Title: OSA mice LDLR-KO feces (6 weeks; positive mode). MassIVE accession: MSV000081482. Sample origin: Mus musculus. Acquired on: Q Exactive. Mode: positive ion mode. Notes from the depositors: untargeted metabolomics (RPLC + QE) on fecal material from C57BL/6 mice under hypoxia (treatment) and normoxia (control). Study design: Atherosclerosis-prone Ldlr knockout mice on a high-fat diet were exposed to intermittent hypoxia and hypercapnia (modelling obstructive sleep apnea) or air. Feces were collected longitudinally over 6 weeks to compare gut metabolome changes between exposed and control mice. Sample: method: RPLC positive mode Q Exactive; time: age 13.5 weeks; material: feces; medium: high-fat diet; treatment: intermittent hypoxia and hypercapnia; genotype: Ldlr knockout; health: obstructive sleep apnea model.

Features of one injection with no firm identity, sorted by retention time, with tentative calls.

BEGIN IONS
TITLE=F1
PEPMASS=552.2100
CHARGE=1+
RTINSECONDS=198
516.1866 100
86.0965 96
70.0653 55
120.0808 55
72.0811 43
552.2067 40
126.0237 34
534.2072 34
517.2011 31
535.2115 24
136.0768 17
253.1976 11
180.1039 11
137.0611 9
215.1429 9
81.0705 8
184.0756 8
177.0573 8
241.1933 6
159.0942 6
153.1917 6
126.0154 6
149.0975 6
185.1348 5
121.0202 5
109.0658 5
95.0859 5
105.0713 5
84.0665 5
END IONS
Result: Precursor loses 2 H2O to 516.1866. Small ions: 136.0768 C8H10NO+, 120.0808 C8H10N+, 109.0658 C7H9O+, 86.0965 C5H12N+, 81.0705 C6H9+, 72.0811 C4H10N+, 70.0653 C4H8N+. Commonly read as 136.0768 (tyrosine immonium), 120.0808 (phenylalanine immonium), 70.0653 (proline immonium), though other structures fit. Formula: undetermined. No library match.

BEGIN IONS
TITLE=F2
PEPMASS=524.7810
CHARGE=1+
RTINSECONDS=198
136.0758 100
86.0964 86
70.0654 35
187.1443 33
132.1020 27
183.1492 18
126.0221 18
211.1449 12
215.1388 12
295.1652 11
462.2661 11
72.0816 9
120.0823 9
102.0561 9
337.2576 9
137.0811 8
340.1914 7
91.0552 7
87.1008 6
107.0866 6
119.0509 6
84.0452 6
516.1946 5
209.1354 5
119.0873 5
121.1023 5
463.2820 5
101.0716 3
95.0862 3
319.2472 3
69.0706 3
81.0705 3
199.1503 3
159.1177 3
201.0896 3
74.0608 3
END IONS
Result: Small ions: 107.0866 C8H11+, 102.0561 C4H8NO2+, 91.0552 C7H7+, 86.0964 C5H12N+, 84.0452 C4H6NO+, 72.0816 C4H10N+, 70.0654 C4H8N+. Commonly read as 86.0964 (leucine or isoleucine immonium), 70.0654 (proline immonium), though other structures fit. Formula: undetermined. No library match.

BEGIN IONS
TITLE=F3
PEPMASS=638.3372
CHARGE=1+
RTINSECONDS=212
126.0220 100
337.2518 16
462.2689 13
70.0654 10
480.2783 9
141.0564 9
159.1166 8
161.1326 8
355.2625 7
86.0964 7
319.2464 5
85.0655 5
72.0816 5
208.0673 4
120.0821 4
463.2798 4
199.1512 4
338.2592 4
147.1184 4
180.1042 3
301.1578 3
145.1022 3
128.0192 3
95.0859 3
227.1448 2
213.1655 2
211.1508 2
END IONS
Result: Small ions: 161.1326 C12H17+, 159.1166 C12H15+, 86.0964 C5H12N+, 70.0654 C4H8N+. Formula: undetermined. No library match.
